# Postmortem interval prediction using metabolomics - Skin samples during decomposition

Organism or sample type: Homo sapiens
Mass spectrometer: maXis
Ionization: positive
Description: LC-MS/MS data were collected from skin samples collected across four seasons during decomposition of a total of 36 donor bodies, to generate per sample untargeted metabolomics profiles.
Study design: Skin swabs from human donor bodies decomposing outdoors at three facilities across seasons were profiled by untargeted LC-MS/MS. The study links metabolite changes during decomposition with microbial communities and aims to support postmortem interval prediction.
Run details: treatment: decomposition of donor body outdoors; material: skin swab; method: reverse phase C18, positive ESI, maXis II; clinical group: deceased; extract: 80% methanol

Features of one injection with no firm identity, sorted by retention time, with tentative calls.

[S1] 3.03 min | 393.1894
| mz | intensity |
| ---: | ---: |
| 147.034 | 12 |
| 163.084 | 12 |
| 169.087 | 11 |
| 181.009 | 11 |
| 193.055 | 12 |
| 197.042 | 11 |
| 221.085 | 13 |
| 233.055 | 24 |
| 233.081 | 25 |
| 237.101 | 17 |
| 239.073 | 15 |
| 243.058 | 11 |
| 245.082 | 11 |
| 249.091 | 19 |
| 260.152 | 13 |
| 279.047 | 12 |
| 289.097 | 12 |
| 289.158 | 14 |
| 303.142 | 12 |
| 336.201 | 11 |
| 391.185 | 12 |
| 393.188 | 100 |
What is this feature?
Tentative composition C21H29O7+. A better scan would help confirm this. Much of the strong signal is not assigned to this ion.

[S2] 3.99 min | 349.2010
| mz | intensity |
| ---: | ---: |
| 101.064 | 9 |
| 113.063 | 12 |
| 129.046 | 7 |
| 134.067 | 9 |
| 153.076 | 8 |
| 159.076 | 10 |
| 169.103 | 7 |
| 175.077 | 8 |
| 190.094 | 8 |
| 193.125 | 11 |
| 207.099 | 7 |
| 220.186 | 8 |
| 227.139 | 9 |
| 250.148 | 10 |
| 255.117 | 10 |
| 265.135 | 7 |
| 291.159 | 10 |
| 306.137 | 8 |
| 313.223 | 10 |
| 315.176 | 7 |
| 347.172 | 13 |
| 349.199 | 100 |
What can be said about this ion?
Neutral losses: HCl to 313.223.

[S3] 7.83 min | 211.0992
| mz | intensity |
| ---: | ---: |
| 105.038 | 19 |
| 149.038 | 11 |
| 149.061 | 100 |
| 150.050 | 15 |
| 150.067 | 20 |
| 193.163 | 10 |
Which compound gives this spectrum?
Tentative composition C8H19O4S+. A better scan would help confirm this. Much of the strong signal is not assigned to this ion.

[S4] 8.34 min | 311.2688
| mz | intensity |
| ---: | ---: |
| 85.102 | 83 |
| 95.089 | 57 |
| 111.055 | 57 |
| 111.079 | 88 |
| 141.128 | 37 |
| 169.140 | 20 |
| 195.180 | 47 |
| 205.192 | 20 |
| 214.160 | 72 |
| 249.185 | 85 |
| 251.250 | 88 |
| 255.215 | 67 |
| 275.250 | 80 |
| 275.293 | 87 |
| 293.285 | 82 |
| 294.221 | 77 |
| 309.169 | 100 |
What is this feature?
Neutral losses: HCl to 275.293, 2 H2O to 275.250, C2H4O2 to 251.250. Fragments with one fitting formula: 85.102 C6H13+.
